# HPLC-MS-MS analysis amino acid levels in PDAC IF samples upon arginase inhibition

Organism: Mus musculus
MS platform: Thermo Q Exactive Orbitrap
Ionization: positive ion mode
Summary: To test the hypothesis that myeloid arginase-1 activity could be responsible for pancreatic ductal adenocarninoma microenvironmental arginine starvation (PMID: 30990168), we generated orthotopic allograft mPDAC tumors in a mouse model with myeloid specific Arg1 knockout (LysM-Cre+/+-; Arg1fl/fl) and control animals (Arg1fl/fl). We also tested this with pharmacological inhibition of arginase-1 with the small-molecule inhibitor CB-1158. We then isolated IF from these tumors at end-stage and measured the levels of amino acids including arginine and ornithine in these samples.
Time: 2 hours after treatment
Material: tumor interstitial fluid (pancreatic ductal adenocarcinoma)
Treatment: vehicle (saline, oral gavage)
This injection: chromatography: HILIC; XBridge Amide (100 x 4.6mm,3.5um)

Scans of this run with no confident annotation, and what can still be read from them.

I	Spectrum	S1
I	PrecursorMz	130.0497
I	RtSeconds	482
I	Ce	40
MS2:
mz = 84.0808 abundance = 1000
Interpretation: Tentative composition C5H8NO3+. Some main peaks are unassigned, so the spectrum may be mixed. The spectrum may be mixed.

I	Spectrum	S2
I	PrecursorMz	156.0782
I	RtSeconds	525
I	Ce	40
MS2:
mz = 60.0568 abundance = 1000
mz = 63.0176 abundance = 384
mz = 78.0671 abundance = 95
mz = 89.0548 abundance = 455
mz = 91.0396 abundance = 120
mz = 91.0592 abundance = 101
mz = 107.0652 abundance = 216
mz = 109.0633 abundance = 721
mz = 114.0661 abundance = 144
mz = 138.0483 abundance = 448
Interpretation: Low-mass fragments fit 114.0661 C4H8N3O+. Formula: undetermined. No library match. The spectrum may be mixed.

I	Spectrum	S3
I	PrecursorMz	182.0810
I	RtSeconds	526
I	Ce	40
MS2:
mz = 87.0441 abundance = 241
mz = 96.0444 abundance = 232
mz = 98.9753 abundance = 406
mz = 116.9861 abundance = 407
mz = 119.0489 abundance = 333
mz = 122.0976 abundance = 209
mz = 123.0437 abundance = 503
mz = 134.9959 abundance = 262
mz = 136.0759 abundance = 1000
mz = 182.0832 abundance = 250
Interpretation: Neutral losses: CH2O2 to 136.0759. Low-mass fragments fit 136.0759 C8H10NO+, 123.0437 C7H7O2+, 96.0444 C5H6NO+, 87.0441 C4H7O2+. Often a marker: 136.0759 (tyrosine immonium); isomers are possible. Formula: undetermined. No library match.
